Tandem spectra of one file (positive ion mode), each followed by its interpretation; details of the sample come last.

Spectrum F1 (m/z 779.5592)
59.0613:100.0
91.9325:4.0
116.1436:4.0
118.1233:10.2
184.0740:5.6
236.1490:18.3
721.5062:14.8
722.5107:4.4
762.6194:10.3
Fragments with one fitting formula: 118.1233 C6H16NO+, 59.0613 C2H7N2+. Formula: undetermined. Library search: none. Retention time: 8.2 min.

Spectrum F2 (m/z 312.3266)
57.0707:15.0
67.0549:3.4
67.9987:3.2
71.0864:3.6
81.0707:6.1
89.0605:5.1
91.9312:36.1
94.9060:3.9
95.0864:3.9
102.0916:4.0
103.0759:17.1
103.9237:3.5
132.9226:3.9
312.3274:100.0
Tentative composition C20H42NO+. This scan alone may not settle the call. Retention time: 8.2 min.

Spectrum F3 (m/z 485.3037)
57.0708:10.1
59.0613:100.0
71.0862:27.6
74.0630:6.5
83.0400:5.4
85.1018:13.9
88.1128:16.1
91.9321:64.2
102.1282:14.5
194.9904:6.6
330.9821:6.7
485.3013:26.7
Fragments with one fitting formula: 102.1282 C6H16N+, 88.1128 C5H14N+, 85.1018 C6H13+, 71.0862 C5H11+, 59.0613 C2H7N2+, 57.0708 C4H9+. Formula: undetermined. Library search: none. Retention time: 8.3 min.

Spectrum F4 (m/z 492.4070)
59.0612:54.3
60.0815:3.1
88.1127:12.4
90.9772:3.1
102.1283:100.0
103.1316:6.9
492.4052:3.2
Tentative composition C30H54NO4+. (p = 0.65). Retention time: 8.3 min.

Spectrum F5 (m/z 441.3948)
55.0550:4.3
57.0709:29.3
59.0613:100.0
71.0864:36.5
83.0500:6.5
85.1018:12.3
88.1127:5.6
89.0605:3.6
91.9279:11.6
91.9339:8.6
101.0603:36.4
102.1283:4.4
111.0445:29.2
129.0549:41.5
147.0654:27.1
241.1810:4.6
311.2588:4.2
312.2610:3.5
Likely formula C27H52O4 ([M+H]+, ion C27H53O4+). Likely class: Fatty Acyls. (p = 0.90). Retention time: 8.3 min.
Possible structures for C27H52O4 [M+H]+ (probability): CCCCCCCCCCCCCOC(=O)CCCCC(=O)OCCCCCCCC (in silico), p=0.14; not listed, p=0.86

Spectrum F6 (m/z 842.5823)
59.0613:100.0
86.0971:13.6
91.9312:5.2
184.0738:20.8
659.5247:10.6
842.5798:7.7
Fragments with one fitting formula: 86.0971 C5H12N+, 59.0613 C2H7N2+. Formula: undetermined. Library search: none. Retention time: 8.4 min.

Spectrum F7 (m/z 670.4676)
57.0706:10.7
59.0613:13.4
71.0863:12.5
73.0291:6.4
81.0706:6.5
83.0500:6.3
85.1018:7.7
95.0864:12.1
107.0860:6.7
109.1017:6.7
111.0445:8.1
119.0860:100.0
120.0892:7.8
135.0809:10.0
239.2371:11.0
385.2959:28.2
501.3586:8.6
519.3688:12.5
Likely formula C40H60O7 ([M+NH4]+, ion C40H64NO7+). (p = 0.80). Retention time: 8.4 min.

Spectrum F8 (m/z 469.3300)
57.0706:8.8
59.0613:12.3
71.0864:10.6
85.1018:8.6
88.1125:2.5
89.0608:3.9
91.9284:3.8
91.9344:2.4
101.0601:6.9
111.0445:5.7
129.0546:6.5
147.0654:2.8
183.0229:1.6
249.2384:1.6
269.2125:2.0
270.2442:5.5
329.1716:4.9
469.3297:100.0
Tentative composition C28H46NaO4+. This ion alone may not settle the call. (p = 0.70). Retention time: 8.4 min.

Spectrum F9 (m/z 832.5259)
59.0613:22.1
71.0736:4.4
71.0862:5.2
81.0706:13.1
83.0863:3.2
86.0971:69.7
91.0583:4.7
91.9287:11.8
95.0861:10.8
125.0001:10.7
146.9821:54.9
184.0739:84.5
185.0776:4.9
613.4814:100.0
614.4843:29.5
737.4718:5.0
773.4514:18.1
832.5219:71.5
Fragments with one fitting formula: 95.0861 C7H11+, 86.0971 C5H12N+, 81.0706 C6H9+, 71.0862 C5H11+, 59.0613 C2H7N2+. Formula: undetermined. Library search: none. Retention time: 8.4 min.

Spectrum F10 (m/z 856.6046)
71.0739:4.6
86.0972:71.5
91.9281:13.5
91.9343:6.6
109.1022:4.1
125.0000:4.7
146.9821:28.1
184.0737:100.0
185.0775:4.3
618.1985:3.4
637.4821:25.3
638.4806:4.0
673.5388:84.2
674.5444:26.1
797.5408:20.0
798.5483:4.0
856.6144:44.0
Tentative composition C45H88NNaO10P+. Likely class: Glycerophospholipids. This ion alone may not settle the call. (p = 0.82). Retention time: 8.4 min.

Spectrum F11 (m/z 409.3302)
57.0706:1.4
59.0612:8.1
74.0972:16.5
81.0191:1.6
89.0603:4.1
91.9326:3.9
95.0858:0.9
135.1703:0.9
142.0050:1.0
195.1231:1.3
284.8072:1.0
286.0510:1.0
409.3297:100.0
Fragments with one fitting formula: 95.0858 C7H11+, 89.0603 C4H9O2+, 74.0972 C4H12N+, 59.0612 C2H7N2+, 57.0706 C4H9+. Possible markers: 89.0603 (polyethylene glycol unit). Formula: undetermined. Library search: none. Retention time: 8.4 min.

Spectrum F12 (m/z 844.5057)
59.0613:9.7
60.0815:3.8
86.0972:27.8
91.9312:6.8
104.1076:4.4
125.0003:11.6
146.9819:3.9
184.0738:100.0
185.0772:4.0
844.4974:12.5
Fragments with one fitting formula: 86.0972 C5H12N+, 59.0613 C2H7N2+. Formula: undetermined. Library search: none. Retention time: 8.4 min.

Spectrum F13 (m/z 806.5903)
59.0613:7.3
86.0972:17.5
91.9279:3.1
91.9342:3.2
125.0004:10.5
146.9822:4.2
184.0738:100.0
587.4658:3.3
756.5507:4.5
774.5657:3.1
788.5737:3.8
Tentatively the lipid PC 35:1;O2 (C43H84NO10P, [M+H]+). (p = 0.57). Retention time: 8.4 min.

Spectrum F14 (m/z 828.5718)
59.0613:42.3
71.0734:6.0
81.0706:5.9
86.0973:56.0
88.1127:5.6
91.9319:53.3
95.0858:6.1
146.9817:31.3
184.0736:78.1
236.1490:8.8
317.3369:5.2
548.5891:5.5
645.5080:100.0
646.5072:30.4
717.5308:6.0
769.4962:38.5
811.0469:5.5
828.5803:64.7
Tentatively the lipid PC 35:1;O2 (C43H84NO10P, [M+Na]+). (p = 0.57). Retention time: 8.4 min.

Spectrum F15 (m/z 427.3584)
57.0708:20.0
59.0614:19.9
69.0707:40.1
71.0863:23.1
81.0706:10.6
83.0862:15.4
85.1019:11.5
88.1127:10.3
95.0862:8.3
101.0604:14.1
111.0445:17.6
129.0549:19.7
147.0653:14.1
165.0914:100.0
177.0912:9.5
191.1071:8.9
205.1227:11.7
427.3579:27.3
Likely formula C29H46O2 ([M+H]+, ion C29H47O2+). Likely class: Prenol lipids. This scan alone may not settle the call. (p = 0.79). Retention time: 8.5 min.
Possible structures for C29H46O2 [M+H]+ (probability): CC(C)=CCCC(C)=CCCC(C)CCCC1(C)CCc2c(C)c(O)c(C)c(C)c2O1, p=0.44; not listed, p=0.56

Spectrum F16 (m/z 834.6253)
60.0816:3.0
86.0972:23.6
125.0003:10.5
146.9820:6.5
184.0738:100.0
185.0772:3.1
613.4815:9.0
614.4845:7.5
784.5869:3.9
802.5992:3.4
Likely formula C45H88NO10P ([M+H]+, ion C45H89NO10P+). Likely class: Glycerophospholipids. (p = 0.79). Retention time: 8.5 min.

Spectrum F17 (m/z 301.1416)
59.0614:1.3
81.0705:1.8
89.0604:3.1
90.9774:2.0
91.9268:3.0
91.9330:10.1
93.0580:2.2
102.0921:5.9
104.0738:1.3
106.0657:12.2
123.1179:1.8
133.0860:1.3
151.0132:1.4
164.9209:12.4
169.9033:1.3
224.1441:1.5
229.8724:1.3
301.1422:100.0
Fragments with one fitting formula: 123.1179 C9H15+, 106.0657 C7H8N+, 89.0604 C4H9O2+, 81.0705 C6H9+, 59.0614 C2H7N2+. Possible markers: 89.0604 (polyethylene glycol unit). Formula: undetermined. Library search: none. Retention time: 8.5 min.

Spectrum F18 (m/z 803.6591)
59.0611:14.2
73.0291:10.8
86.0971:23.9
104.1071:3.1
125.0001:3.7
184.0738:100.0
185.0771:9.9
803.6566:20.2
Fragments with one fitting formula: 86.0971 C5H12N+, 73.0291 C3H5O2+, 59.0611 C2H7N2+. Formula: undetermined. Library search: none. Retention time: 8.5 min.

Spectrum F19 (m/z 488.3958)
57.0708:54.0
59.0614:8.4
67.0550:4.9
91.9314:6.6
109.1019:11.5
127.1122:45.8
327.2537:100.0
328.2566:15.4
Tentative composition C27H54NO6+. Retention time: 8.5 min.

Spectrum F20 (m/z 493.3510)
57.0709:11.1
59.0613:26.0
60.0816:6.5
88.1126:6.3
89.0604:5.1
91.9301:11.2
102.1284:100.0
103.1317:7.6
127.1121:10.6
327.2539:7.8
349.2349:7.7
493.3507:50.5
Ion formula C27H50NaO6+; adduct and structure open. Some main peaks are unassigned, so the spectrum may be mixed. Retention time: 8.5 min.

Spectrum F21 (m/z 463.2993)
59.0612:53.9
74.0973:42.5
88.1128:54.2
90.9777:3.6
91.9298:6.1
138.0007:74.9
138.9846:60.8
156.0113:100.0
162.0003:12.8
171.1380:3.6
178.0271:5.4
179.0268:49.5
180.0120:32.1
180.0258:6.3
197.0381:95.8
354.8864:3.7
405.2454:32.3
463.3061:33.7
Fragments with one fitting formula: 88.1128 C5H14N+, 74.0973 C4H12N+, 59.0612 C2H7N2+. Formula: undetermined. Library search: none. Retention time: 8.5 min.

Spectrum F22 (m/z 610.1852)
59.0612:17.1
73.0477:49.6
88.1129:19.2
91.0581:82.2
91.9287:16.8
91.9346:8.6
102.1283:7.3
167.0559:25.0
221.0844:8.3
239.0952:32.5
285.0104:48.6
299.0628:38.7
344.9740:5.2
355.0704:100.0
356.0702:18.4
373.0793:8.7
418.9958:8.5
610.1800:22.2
Likely siloxane background ion. (p = 0.95). Retention time: 8.6 min.

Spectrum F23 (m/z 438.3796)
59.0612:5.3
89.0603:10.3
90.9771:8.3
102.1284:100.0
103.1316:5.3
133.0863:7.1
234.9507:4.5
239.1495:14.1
Tentative composition C23H52NO6+. Likely class: Organooxygen compounds. (p = 0.76). Retention time: 8.6 min.

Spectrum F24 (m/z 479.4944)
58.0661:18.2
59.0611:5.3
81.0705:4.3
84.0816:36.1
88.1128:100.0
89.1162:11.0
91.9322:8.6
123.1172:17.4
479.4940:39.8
Tentative composition C31H63N2O+. (p = 0.80). Retention time: 8.6 min.

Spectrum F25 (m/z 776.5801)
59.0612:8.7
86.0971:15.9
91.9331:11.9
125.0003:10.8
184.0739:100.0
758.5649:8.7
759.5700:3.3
Likely formula C42H82NO9P ([M+H]+, ion C42H83NO9P+). Likely class: Glycerophospholipids. (p = 0.83). Retention time: 8.7 min.

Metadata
Sample origin: Homo sapiens
Acquired on: Q-Exactive
Study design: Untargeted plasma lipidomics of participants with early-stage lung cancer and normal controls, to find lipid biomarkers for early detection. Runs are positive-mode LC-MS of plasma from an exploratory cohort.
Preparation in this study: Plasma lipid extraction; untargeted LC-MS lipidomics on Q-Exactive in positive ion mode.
Material: plasma
Clinical group: normal control
Method: positive mode LC-MS, Q-Exactive
Project: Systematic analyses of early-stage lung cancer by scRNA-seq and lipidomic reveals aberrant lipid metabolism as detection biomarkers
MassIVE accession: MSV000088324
